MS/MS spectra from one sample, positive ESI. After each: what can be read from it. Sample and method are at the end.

{"id": "F1", "prec_mz": 388.1588, "mz": [85.0273, 105.0164, 105.0696, 121.0656, 127.0373, 143.1081, 145.0469, 189.0387, 199.1002, 213.0948, 231.0500, 249.0632, 351.1708, 388.1599], "y": [13, 40, 15, 10, 19, 9, 100, 14, 12, 12, 56, 39, 13, 27], "label": ["C4H5O2+", "C3H5O4+", "C8H9+", "C8H9O+", "C6H7O3+", "", "", "C7H9O6+ (C10H17NO3 lost)", "", "C7H17O7+ (C10H9NO2 lost)", "C9H11O7+ (C8H15NO2 lost)", "", "", "C17H26NO9+ precursor"]}
Assignment: Likely formula C17H22O9 ([M+NH4]+, ion C17H26NO9+). Likely class: Organooxygen compounds. This scan alone may not settle the call. RT = 2.6 min.
Candidates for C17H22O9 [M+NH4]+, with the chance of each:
O=C(O)CC(=O)OCC1OC(OCCc2ccccc2)C(O)C(O)C1O (in silico) 17%
other 83%

{"id": "F2", "prec_mz": 401.1790, "mz": [85.0278, 93.0694, 105.0194, 107.0854, 127.0374, 135.1149, 145.0462, 153.1234, 231.0482, 249.0634, 261.1467, 321.1680, 365.1565, 383.1682], "y": [29, 24, 26, 25, 100, 47, 53, 30, 55, 27, 34, 26, 37, 85], "label": ["C4H5O2+", "C7H9+", "C3H5O4+", "C8H11+", "C6H7O3+", "C10H15+", "", "", "C9H11O7+ (C10H18O2 lost)", "", "C16H21O3+ (C3H8O6 lost)", "C18H25O5+ (CH4O4 lost)", "C19H25O7+ (2 H2O lost)", "C19H27O8+ (H2O lost)"]}
Assignment: Likely formula C19H28O9 ([M+H]+, ion C19H29O9+). This scan alone may not settle the call. RT = 2.6 min

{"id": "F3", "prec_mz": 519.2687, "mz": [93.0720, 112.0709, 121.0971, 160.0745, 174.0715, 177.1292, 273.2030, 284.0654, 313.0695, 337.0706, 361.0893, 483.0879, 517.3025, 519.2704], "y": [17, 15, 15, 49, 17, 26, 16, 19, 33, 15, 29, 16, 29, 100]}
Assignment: Ion formula probably C27H39N2O8+. This scan alone may not settle the call. RT = 2.6 min

{"id": "F4", "prec_mz": 346.1840, "mz": [93.0701, 105.0728, 121.0995, 123.0798, 151.0747, 153.0170, 169.0839, 177.0521, 179.1429, 207.1334, 225.1415, 245.1294, 307.0981, 346.1889], "y": [35, 13, 19, 17, 77, 31, 100, 23, 15, 38, 23, 15, 15, 15], "label": ["C7H9+", "", "C9H13+", "C8H11O+", "C9H11O2+ (C7H17NO5 lost)", "C7H5O4+ (C9H23NO3 lost)", "C9H13O3+ (C7H15NO4 lost)", "", "C12H19O+ (C4H9NO6 lost)", "", "", "", "", ""]}
Assignment: Ion formula probably C16H28NO7+. This scan alone may not settle the call. RT = 2.6 min

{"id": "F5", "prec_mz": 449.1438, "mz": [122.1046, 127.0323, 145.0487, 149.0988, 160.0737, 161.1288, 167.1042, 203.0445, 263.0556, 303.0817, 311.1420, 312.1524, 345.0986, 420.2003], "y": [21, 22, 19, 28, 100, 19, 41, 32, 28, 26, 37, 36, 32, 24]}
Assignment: Ion formula probably C22H25O10+. This scan alone may not settle the call. Much of the strong signal is not assigned to this ion. RT = 2.7 min

{"id": "F6", "prec_mz": 633.1776, "mz": [129.0526, 153.0146, 289.0937, 303.0801, 304.0874, 305.0907, 331.0971, 359.0478, 377.0458, 476.1110, 630.1850, 630.6680, 631.1759, 633.1792], "y": [6, 9, 4, 10, 9, 5, 8, 4, 6, 17, 7, 6, 10, 100], "label": ["", "C5H6NaO4+", "", "", "", "", "", "C10H15O14+", "", "", "", "", "", ""]}
Assignment: Ion formula probably C28H34NaO15+. RT = 2.7 min.
Candidates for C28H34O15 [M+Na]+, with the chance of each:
Hesperidin, COc1ccc(C2CC(=O)c3c(O)cc(OC4OC(COC5OC(C)C(O)C(O)C5O)C(O)C(O)C4O)cc3O2)cc1O 7%
Clematin, COc1cc(C2CC(=O)c3c(O)cc(OC4OC(COC5OC(C)C(O)C(O)C5O)C(O)C(O)C4O)cc3O2)ccc1O 4%
Neohesperidin, COc1ccc(C2CC(=O)c3c(O)cc(OC4OC(CO)C(O)C(O)C4OC4OC(C)C(O)C(O)C4O)cc3O2)cc1O 3%
COc1ccc(C2CC(=O)c3c(O)cc(OC4OC(CO)C(OC5OC(C)C(O)C(O)C5O)C(O)C4O)cc3O2)cc1O 3%
other 83%

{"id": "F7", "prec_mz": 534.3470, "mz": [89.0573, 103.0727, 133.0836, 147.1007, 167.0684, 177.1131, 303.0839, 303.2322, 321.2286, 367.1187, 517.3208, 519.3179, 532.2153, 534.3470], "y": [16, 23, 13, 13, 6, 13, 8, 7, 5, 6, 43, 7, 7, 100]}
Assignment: Ion formula probably C23H52NO12+. RT = 2.7 min

{"id": "F8", "prec_mz": 696.4365, "mz": [89.0584, 133.0867, 177.0556, 207.0657, 208.0673, 301.1115, 319.1267, 325.1156, 351.1033, 373.1398, 677.2757, 679.4069, 680.4109, 696.4380], "y": [23, 12, 9, 38, 14, 12, 22, 11, 10, 12, 8, 36, 25, 100], "label": ["C4H9O2+", "C6H13O3+", "C10H9O3+", "C11H11O4+", "", "C10H21O10+", "", "", "", "", "", "C30H63O16+ (NH3 lost)", "", "C30H66NO16+ precursor"]}
Assignment: The ion is C30H66NO16+. Likely class: Organooxygen compounds. This scan alone may not settle the call. RT = 2.8 min

{"id": "F9", "prec_mz": 935.2663, "mz": [153.0133, 301.0724, 302.0752, 303.0833, 304.0887, 353.0542, 449.1328, 450.1413, 463.1190, 609.1810, 610.1747, 631.1288, 633.1814, 667.1717], "y": [18, 61, 23, 100, 20, 18, 26, 28, 26, 28, 18, 18, 20, 57], "label": ["", "C16H13O6+", "", "C16H15O6+", "", "C8H17O15+", "", "", "", "", "", "C22H31O21+", "", ""]}
Assignment: Ion formula probably C39H51O26+. RT = 2.8 min

{"id": "F10", "prec_mz": 578.3734, "mz": [89.0592, 103.0745, 133.0837, 147.1013, 177.0510, 177.1010, 206.0414, 271.0575, 275.1228, 309.1882, 433.1089, 561.3423, 562.3667, 578.3742], "y": [14, 22, 26, 7, 7, 4, 5, 8, 4, 8, 14, 39, 8, 100], "label": ["C4H9O2+", "C5H11O2+", "", "C7H15O3+", "", "", "", "", "", "C14H29O7+", "", "C25H53O13+ (NH3 lost)", "", "C25H56NO13+ precursor"]}
Assignment: Ion formula probably C25H56NO13+. RT = 2.8 min.
Candidates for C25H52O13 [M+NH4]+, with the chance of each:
COCCOCCOCCOCCOCCOCCOCCOCCOCCOCCOCCOCCO 43%
CC(O)COCCOCCOCCOCCOCCOCCOCCOCCOCCOCCOCCO 3%
other 54%

{"id": "F11", "prec_mz": 929.2563, "mz": [99.0433, 127.0356, 145.0480, 187.0595, 206.0993, 271.0786, 301.0636, 302.0441, 317.0629, 318.0670, 329.1098, 451.1443, 767.2061, 926.4362], "y": [9, 12, 14, 9, 5, 8, 9, 5, 100, 13, 6, 7, 12, 6], "label": ["C5H7O2+", "", "C6H9O4+", "C8H11O5+", "", "C12H15O7+", "", "", "C16H13O7+", "", "C11H21O11+", "", "", ""]}
Assignment: Likely formula C40H52O27 ([M+H-2H2O]+, ion C40H49O25+). Likely class: Flavonoids. RT = 2.8 min

{"id": "F12", "prec_mz": 693.2756, "mz": [172.0378, 177.0526, 204.0634, 207.0649, 259.1075, 273.1181, 301.1189, 319.1282, 320.1333, 325.1183, 337.1366, 338.1436, 538.2136, 676.2704], "y": [13, 23, 37, 11, 37, 10, 61, 42, 12, 19, 100, 13, 34, 12], "label": ["C10H6NO2+", "", "", "", "C14H15N2O3+", "", "", "C16H19N2O5+", "", "", "", "C13H24NO9+", "", ""]}
Assignment: Likely formula C35H40N4O11 ([M+H]+, ion C35H41N4O11+). This scan alone may not settle the call. RT = 2.9 min

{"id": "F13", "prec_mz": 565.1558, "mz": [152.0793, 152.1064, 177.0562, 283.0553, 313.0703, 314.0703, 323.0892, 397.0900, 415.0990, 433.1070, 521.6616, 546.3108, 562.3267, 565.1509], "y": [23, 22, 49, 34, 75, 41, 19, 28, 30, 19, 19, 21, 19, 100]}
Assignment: Ion formula probably C26H29O14+. RT = 2.9 min

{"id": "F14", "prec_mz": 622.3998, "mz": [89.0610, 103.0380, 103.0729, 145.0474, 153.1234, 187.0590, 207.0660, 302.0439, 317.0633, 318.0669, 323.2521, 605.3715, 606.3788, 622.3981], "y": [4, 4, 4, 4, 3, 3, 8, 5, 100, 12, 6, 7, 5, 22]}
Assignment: Ion formula probably C27H60NO14+. RT = 2.9 min

{"id": "F15", "prec_mz": 400.1213, "mz": [91.0544, 126.9657, 129.0183, 130.0463, 132.0120, 133.0893, 134.0560, 135.1156, 152.0682, 153.0799, 177.1133, 200.1324, 304.1031, 400.1192], "y": [5, 5, 6, 5, 5, 6, 29, 7, 100, 11, 11, 8, 8, 6], "label": ["C7H7+", "", "C5H5O4+", "", "", "", "", "C10H15+", "", "", "", "", "C12H18NO8+ (C5H4O2 lost)", "C17H22NO10+ precursor"]}
Assignment: Ion formula probably C17H22NO10+. This scan alone may not settle the call. RT = 2.9 min

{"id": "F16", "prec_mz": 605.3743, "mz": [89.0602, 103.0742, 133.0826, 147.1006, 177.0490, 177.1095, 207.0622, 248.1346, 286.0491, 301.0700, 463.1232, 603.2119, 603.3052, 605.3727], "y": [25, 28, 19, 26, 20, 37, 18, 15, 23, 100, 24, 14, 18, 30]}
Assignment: Ion formula probably C27H57O14+. RT = 2.9 min

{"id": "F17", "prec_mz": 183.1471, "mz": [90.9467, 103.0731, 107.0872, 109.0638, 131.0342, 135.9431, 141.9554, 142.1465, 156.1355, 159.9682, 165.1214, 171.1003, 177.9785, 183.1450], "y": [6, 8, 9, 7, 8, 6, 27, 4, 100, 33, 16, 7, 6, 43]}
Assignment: The ion is C10H19N2O+. This scan alone may not settle the call. Much of the strong signal is not assigned to this ion. RT = 2.9 min

{"id": "F18", "prec_mz": 675.1525, "mz": [145.0491, 185.0418, 207.0524, 329.0738, 349.1229, 350.1266, 369.0634, 500.9825, 671.3836, 672.3412, 672.3764, 673.2877, 673.3710, 675.1542], "y": [13, 17, 18, 21, 22, 19, 21, 13, 28, 20, 29, 19, 12, 100], "label": ["C6H9O4+", "C6H10NaO5+", "", "", "", "", "", "", "", "", "", "", "", "C29H32NaO17+ precursor"]}
Assignment: Ion formula probably C29H32NaO17+. RT = 3.0 min

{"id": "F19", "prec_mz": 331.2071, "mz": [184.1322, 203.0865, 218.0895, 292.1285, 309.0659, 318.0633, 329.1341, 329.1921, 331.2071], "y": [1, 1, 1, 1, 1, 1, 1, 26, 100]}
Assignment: The ion is C15H32NaO6+. This ion alone may not settle the call. RT = 3.0 min

{"id": "F20", "prec_mz": 623.1598, "mz": [127.0385, 145.0476, 149.0957, 207.0634, 271.0819, 289.0903, 291.2306, 305.2455, 306.2514, 317.0635, 318.0705, 319.0705, 321.2471, 621.2762], "y": [12, 7, 5, 12, 5, 7, 5, 5, 5, 100, 14, 7, 5, 5], "label": ["C6H7O3+", "C6H9O4+", "C10H13O+", "C11H11O4+", "C12H15O7+", "C12H17O8+", "", "", "", "C16H13O7+", "", "", "", ""]}
Assignment: Tentatively COc1cc(-c2oc3cc(O)cc(O)c3c(=O)c2OC2OC(COC(=O)CC(C)(O)CC(=O)O)C(O)C(O)C2O)ccc1O or a related isomer (C28H30O16, [M+H]+). RT = 3.0 min.
Candidates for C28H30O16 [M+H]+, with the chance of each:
COc1cc(-c2oc3cc(O)cc(O)c3c(=O)c2OC2OC(COC(=O)CC(C)(O)CC(=O)O)C(O)C(O)C2O)ccc1O 52%
other 48%

{"id": "F21", "prec_mz": 309.2253, "mz": [99.0799, 101.0949, 115.0713, 117.0896, 118.0915, 131.0857, 135.1005, 173.0368, 175.1304, 193.1429, 214.1065, 233.1745, 293.1206, 309.2221], "y": [6, 10, 10, 100, 14, 6, 7, 7, 22, 12, 8, 8, 6, 20], "label": ["C6H11O+", "C6H13O+", "", "C6H13O2+ (C9H20O4 lost)", "", "C10H11+ (C5H22O6 lost)", "C6H15O3+ (C9H18O3 lost)", "", "", "C9H21O4+ (C6H12O2 lost)", "", "C12H25O4+ (C3H8O2 lost)", "", ""]}
Assignment: Likely formula C15H32O6 ([M+H]+, ion C15H33O6+). This scan alone may not settle the call. RT = 3.0 min.
Candidates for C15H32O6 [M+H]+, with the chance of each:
PPG (5), CC(O)COC(C)COC(C)COC(C)COC(C)CO 22%
CC(O)COC(C)COCC(C)OCC(C)OCC(C)O 3%
other 75%

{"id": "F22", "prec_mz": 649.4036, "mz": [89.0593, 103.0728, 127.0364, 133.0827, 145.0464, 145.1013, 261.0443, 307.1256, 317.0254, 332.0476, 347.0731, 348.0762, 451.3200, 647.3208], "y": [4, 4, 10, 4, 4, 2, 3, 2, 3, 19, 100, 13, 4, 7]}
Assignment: Ion formula probably C29H61O15+. This ion alone may not settle the call. RT = 3.0 min

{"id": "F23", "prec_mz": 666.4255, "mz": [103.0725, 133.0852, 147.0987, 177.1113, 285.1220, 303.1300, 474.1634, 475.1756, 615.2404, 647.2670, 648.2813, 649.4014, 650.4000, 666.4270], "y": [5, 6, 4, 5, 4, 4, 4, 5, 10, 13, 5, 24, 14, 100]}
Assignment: Ion formula probably C29H64NO15+. This scan alone may not settle the call. RT = 3.0 min

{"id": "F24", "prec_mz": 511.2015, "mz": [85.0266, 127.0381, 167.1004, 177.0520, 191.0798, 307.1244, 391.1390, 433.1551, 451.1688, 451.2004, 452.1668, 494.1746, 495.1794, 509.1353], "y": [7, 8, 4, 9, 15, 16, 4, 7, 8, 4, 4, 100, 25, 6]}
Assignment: Mass differences fit NH3 to 494.1746. Ranked ion formulas (unconfirmed): C22H31N4O10+ (93% of fragment height); C26H31N4O5S+ (96% of fragment height). RT = 3.1 min

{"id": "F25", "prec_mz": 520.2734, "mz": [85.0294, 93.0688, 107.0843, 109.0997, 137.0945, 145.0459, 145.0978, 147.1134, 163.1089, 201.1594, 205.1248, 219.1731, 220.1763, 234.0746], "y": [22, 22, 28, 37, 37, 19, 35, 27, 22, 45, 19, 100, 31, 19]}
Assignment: Ion formula probably C24H42NO11+. This scan alone may not settle the call. RT = 3.1 min

{"id": "F26", "prec_mz": 525.2275, "mz": [123.1180, 164.0417, 203.1640, 207.0596, 289.0501, 291.3165, 309.2709, 325.2668, 463.2254, 481.2354, 482.2536, 507.2127, 523.2879, 525.2292], "y": [8, 7, 5, 6, 18, 6, 7, 6, 7, 22, 8, 11, 7, 100], "label": ["", "", "C11H23O3+", "", "C9H14NaO9+", "", "", "", "C23H36NaO8+ (CH2O3 lost)", "C23H38NaO9+ (CO2 lost)", "", "", "", "C24H38NaO11+ precursor"]}
Assignment: Ion formula probably C24H38NaO11+. This scan alone may not settle the call. RT = 3.1 min

{"id": "F27", "prec_mz": 311.1475, "mz": [117.0903, 119.0850, 121.1002, 122.1040, 127.0344, 149.0940, 150.1025, 167.1076, 279.1330, 280.1211, 283.1555, 293.1354, 294.1336, 309.2218], "y": [28, 18, 95, 26, 15, 100, 12, 17, 15, 13, 15, 30, 12, 14], "label": ["C6H13O2+ (C10H10O4 lost)", "C9H11+ (C7H12O6 lost)", "C9H13+ (C7H10O6 lost)", "", "", "C10H13O+ (C6H10O5 lost)", "", "C10H15O2+ (C6H8O4 lost)", "", "", "C15H23O5+ (CO lost)", "C16H21O5+ (H2O lost)", "", ""]}
Assignment: Likely formula C16H22O6 ([M+H]+, ion C16H23O6+). RT = 3.1 min

{"id": "F28", "prec_mz": 455.1861, "mz": [103.0358, 115.0370, 121.0980, 127.0327, 189.0034, 191.1378, 197.0732, 207.1407, 209.1506, 334.1283, 369.1509, 370.1537, 453.1663, 455.1859], "y": [6, 5, 5, 4, 4, 6, 4, 7, 15, 4, 46, 17, 9, 100], "label": ["", "", "", "", "C6H5O7+", "", "", "", "C11H22NaO2+", "", "", "", "", "C20H32NaO10+ precursor"]}
Assignment: Likely formula C20H32O10 ([M+Na]+, ion C20H32NaO10+). This scan alone may not settle the call. RT = 3.1 min

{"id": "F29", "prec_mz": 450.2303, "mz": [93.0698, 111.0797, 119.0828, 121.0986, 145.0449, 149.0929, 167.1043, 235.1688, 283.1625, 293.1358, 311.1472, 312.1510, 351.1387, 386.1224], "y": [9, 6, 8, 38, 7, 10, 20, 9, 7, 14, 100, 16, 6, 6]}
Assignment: Ion formula probably C20H36NO10+. This ion alone may not settle the call. Much of the strong signal is not assigned to this ion. RT = 3.1 min

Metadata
Organism: Citrus sinensis
MS platform: maXis 4G
Material: leaf
Extract: ethanol (100%)
Data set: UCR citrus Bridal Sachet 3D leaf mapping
